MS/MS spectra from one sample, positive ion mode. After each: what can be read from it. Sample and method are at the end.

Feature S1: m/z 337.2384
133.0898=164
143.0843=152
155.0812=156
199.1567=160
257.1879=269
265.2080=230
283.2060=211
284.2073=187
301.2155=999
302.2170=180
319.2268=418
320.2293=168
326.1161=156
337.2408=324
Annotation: Ion C20H33O4+, likely [M+H]+ of C20H32O4; structure open. It comes off at 4.6 min.

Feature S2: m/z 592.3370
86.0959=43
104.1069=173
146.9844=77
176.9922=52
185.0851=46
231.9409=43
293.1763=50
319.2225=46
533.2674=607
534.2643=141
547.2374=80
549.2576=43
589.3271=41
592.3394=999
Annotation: Ion formula probably C30H52NNaO7P+. It comes off at 7.2 min.

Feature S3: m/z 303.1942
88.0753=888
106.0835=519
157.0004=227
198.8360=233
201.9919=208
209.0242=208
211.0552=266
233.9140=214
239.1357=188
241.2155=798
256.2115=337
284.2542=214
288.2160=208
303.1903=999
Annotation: By mass alone: 88.0753 C4H10NO+. It comes off at 6.4 min.

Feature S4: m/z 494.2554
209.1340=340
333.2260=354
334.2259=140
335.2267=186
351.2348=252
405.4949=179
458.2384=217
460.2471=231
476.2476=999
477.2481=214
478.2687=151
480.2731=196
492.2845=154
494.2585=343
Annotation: Unknown. It comes off at 4.1 min.

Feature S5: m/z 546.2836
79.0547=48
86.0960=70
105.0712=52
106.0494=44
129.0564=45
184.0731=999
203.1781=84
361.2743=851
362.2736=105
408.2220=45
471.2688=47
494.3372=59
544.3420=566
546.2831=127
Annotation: Tentatively the lipid LPS 20:4 (C26H44NO9P, [M+H]+). It comes off at 6.7 min.
Fragment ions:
  79.0547: C6H7+
  86.0960: C5H12N+
  106.0494: C3H8NO3+
  184.0731: C5H15NO4P+
  361.2743: C23H37O3+
  546.2831: C26H45NO9P+ (precursor)

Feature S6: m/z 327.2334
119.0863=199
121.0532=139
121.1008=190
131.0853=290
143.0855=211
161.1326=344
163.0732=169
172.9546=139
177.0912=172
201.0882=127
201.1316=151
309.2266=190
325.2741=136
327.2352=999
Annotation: Tentative formulas, best first: C22H31O2+ (score 0.24, explains 31%). By mass alone: 161.1326 C12H17+, 143.0855 C11H11+, 131.0853 C10H11+, 121.1008 C9H13+. It comes off at 7.6 min.

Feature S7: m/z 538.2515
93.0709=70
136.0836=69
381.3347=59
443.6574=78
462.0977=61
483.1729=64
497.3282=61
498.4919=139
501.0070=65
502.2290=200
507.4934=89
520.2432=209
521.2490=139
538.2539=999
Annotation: Neutral losses: 2 H2O to 502.2290. It comes off at 5.0 min.

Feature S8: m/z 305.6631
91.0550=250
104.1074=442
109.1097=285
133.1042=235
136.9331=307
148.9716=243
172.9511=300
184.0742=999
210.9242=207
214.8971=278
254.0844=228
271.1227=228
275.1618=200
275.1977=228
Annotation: By mass alone: 104.1074 C5H14NO+. It comes off at 7.6 min.

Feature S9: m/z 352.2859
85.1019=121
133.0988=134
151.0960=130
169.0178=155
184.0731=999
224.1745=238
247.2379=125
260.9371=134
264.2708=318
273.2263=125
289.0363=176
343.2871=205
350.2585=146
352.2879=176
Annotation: Unassigned. It comes off at 8.6 min.

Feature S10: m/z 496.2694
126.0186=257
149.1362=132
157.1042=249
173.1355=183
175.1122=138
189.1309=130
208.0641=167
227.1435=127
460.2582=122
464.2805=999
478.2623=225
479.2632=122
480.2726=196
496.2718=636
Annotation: Ion formula probably C29H38NO6+. It comes off at 3.9 min.

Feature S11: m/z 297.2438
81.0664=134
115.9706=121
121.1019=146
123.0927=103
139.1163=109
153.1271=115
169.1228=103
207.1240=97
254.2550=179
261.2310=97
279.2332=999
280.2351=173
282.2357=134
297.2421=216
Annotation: Ion formula probably C18H33O3+. It comes off at 7.9 min.

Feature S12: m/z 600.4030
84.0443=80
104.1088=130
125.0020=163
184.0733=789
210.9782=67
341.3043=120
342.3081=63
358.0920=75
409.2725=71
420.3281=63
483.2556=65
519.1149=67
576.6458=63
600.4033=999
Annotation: Ion C32H59NO7P+, likely [M+H]+ of C32H58NO7P; structure open. Likely class: Glycerophospholipids. It comes off at 8.4 min.
Fragment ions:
  84.0443: C4H6NO+
  184.0733: C5H15NO4P+
  341.3043: C21H41O3+
  409.2725: C20H42O6P+
  600.4033: C32H59NO7P+ (precursor)

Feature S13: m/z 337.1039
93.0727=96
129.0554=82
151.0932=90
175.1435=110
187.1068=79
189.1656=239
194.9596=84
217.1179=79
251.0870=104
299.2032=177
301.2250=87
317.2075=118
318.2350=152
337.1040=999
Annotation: Unknown. It comes off at 4.0 min.

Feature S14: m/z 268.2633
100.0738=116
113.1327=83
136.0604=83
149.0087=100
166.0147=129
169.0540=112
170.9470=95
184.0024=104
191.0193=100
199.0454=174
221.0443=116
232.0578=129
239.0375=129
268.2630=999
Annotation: Ion formula probably C17H34NO+. This scan alone may not settle the call. It comes off at 6.0 min.

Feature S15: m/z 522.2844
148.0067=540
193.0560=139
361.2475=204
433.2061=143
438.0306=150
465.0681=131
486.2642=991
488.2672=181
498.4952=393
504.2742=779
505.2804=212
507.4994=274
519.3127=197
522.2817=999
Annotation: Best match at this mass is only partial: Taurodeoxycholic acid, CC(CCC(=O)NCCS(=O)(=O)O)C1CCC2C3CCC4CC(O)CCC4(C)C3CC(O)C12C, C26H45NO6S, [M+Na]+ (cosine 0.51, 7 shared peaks). Neutral losses: H2O to 504.2742, 2 H2O to 486.2642. It comes off at 4.8 min.

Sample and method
Species: Mus musculus
MS platform: maXis
Study design: Metabolomics of a mouse model of autism induced by maternal immune stimulation (poly I:C) in pregnant mice, with offspring or dams carrying or not Streptococcus colonization. Many tissues and biofluids (feces, brain, liver, placenta, intestine, serum, urine) were sampled.
Material: small intestine
Treatment: poly I:C, no Streptococcus
Data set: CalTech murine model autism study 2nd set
